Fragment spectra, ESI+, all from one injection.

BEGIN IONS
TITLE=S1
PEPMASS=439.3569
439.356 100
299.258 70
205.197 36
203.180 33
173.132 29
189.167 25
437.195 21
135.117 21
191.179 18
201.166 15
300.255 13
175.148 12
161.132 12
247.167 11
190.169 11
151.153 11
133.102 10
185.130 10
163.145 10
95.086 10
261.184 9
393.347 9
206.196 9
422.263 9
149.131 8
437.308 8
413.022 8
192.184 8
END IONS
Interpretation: Ion formula C30H47O2+; adduct and structure open. A better scan would help confirm this. RT 6.6 min.

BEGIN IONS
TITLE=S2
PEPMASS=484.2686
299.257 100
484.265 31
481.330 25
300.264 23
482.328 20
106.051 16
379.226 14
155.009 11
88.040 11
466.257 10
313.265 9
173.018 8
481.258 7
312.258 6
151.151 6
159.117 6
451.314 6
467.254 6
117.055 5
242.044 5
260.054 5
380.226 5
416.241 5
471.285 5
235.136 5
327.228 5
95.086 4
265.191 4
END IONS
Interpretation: Ion formula C21H43NO9P+; adduct and structure open. RT 6.6 min.

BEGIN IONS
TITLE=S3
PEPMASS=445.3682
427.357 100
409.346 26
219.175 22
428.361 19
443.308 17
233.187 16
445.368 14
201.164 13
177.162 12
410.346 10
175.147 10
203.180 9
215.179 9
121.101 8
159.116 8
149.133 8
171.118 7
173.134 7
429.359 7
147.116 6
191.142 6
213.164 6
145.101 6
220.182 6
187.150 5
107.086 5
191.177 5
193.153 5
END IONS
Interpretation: Ion C29H49O3+, likely [M+H]+ of C29H48O3; structure open. Estimated probability 0.77. RT 6.6 min.
Assigned peaks: 445.368 C29H49O3+ (precursor); 427.357 C29H47O2+ (loss of H2O); 409.346 C29H45O+ (loss of 2 H2O); 219.175 C15H23O+; 215.179 C16H23+; 213.164 C16H21+; 203.180 C15H23+; 201.164 C15H21+; 175.147 C13H19+; 159.116 C12H15+; 149.133 C11H17+; 145.101 C11H13+; 121.101 C9H13+; 107.086 C8H11+

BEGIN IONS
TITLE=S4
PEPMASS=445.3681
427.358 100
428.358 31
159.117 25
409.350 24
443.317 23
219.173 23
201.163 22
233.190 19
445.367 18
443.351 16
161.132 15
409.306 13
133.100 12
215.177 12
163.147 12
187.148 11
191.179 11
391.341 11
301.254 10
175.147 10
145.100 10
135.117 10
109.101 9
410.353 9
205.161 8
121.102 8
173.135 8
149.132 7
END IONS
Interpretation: Ion C29H49O3+, likely [M+H]+ of C29H48O3; structure open. Estimated probability 0.78. RT 6.6 min.
Assigned peaks: 445.367 C29H49O3+ (precursor); 427.358 C29H47O2+ (loss of H2O); 233.190 C16H25O+; 201.163 C15H21+; 191.179 C14H23+; 187.148 C14H19+; 175.147 C13H19+; 163.147 C12H19+; 161.132 C12H17+; 159.117 C12H15+; 149.132 C11H17+; 145.100 C11H13+; 135.117 C10H15+; 133.100 C10H13+; 121.102 C9H13+; 109.101 C8H13+

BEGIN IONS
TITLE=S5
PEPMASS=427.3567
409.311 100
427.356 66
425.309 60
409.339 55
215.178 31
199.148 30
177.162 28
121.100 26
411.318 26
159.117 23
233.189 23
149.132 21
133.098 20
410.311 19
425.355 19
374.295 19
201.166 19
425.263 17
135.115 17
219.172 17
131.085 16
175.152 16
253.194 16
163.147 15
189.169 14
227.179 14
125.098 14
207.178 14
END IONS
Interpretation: Tentative composition C29H47O2+. RT 6.6 min.

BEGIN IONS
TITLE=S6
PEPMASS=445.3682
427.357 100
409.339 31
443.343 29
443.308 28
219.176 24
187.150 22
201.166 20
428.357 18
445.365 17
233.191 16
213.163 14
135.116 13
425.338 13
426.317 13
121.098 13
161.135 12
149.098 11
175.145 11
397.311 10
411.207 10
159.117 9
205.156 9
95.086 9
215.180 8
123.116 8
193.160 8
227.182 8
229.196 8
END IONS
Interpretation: Tentative composition C29H49O3+. RT 6.6 min.

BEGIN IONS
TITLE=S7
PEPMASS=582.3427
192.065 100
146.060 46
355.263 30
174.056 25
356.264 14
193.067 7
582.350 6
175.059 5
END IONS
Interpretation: Ion C34H48NO7+, likely [M+H]+ of C34H47NO7; structure open. A better scan would help confirm this. Estimated probability 0.91. RT 6.7 min.
Assigned peaks: 355.263 C24H35O2+; 192.065 C10H10NO3+; 146.060 C9H8NO+
Possible structures for C34H47NO7 [M+H]+ (probability): CC(CCC(=O)O)C1CCC2C3C(O)CC4CC(OC(=O)CC5C(=O)Nc6ccccc65)CCC4(C)C3CC(O)C12C (in silico) 15%; none of these 85%

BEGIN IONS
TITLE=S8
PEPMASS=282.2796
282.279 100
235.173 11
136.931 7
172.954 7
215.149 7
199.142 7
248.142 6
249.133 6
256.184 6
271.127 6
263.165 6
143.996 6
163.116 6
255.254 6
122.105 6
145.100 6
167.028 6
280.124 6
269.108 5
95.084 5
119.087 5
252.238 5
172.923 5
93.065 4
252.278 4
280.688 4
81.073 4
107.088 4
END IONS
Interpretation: Tentative composition C18H36NO+. A better scan would help confirm this. RT 6.7 min.

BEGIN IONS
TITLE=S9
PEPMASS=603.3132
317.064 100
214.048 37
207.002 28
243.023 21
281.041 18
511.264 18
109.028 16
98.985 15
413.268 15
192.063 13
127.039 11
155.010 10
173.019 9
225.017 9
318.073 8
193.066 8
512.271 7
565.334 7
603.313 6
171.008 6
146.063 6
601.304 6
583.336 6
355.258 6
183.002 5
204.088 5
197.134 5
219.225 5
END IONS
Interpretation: Low-mass fragments fit 127.039 C6H7O3+, 109.028 C6H5O2+. RT 6.7 min.

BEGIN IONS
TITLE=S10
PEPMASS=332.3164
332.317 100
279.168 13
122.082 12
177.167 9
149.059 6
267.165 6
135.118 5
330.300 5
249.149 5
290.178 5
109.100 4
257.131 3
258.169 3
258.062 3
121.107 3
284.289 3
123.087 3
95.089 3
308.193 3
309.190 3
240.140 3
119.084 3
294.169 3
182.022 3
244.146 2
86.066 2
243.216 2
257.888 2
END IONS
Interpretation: Tentative composition C19H42NO3+. A better scan would help confirm this. RT 6.7 min.

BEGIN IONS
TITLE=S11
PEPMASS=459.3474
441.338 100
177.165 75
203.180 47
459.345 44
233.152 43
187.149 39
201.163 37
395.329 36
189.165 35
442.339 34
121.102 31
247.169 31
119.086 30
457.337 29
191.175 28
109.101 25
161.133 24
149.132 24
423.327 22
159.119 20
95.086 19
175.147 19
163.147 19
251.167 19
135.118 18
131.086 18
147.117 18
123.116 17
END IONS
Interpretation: Ion C29H47O4+, likely [M+H]+ of C29H46O4; structure open. Class: Prenol lipids. Estimated probability 0.81. RT 6.7 min.
Assigned peaks: 459.345 C29H47O4+ (precursor); 423.327 C29H43O2+ (loss of 2 H2O); 395.329 C28H43O+ (loss of CH2O2 + H2O); 247.169 C16H23O2+; 203.180 C15H23+; 201.163 C15H21+; 187.149 C14H19+; 175.147 C13H19+; 163.147 C12H19+; 161.133 C12H17+; 149.132 C11H17+; 147.117 C11H15+; 131.086 C10H11+; 123.116 C9H15+; 121.102 C9H13+; 119.086 C9H11+; 109.101 C8H13+; 95.086 C7H11+

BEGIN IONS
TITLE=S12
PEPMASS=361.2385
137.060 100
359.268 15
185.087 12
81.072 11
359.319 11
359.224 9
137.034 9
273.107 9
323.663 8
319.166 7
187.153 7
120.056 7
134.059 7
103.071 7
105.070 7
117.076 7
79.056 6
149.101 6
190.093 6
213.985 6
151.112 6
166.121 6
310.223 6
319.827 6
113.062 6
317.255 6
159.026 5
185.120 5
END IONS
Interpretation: Low-mass fragments fit 137.060 C8H9O2+, 137.034 C6H5N2O2+, 120.056 C6H6N3+, 105.070 C8H9+. RT 6.8 min.

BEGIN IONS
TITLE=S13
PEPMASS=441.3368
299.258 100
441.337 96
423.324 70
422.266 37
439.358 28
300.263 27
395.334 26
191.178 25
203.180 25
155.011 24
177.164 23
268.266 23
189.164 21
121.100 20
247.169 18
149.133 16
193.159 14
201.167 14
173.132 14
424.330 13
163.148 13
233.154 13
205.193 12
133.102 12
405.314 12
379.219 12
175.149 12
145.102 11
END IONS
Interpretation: Ion formula C29H45O3+; adduct and structure open. RT 6.8 min.

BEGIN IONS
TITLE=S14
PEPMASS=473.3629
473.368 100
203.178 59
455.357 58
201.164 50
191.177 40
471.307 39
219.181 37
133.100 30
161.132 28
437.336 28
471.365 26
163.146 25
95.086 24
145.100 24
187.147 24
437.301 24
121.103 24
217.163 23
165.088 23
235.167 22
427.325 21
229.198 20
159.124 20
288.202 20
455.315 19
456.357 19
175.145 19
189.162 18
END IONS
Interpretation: Low-mass fragments fit 161.132 C12H17+, 159.124 C6H15N4O+, 95.086 C7H11+. RT 6.8 min.

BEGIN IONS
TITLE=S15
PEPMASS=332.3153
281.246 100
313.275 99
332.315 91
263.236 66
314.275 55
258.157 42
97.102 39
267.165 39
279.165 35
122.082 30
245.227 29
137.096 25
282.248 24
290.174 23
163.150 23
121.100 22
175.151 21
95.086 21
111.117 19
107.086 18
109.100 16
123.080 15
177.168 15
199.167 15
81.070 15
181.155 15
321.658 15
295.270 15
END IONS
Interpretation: Tentative composition C19H42NO3+. A better scan would help confirm this. Some main peaks are unassigned, so the spectrum may be mixed. RT 6.8 min.

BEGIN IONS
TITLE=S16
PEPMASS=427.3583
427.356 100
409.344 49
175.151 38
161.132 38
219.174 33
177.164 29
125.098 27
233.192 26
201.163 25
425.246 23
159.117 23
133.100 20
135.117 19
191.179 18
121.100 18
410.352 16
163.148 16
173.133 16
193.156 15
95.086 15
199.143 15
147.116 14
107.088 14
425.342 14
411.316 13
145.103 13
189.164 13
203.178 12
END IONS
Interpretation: Ion C29H47O2+, likely [M+H]+ of C29H46O2; structure open. RT 6.8 min.

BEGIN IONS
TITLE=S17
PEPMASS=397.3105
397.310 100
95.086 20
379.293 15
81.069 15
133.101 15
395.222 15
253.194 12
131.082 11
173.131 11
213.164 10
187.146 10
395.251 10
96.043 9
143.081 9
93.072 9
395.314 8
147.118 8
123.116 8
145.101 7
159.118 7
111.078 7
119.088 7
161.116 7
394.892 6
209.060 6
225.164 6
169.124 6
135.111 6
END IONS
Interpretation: Tentative composition C27H41O2+. RT 6.8 min.

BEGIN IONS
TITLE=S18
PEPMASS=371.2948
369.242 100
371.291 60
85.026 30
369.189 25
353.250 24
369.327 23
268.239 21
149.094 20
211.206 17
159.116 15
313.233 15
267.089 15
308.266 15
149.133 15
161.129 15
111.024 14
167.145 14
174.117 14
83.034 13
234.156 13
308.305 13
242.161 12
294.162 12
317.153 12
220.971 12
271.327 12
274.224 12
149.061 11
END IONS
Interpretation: Low-mass fragments fit 161.129 C7H17N2O2+, 159.116 C12H15+. RT 6.8 min.

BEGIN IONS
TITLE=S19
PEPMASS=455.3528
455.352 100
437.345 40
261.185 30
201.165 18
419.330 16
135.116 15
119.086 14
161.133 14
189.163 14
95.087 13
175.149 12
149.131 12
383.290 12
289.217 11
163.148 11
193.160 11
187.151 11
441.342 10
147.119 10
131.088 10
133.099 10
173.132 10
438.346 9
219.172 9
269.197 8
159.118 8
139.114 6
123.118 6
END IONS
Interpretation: Ion formula C30H47O3+; adduct and structure open. A better scan would help confirm this. RT 6.8 min.

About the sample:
Source: Mus musculus
MS platform: maXis
Treatment: saline control
Material: cecum
Data set: CalTech murine model autism study
Tags: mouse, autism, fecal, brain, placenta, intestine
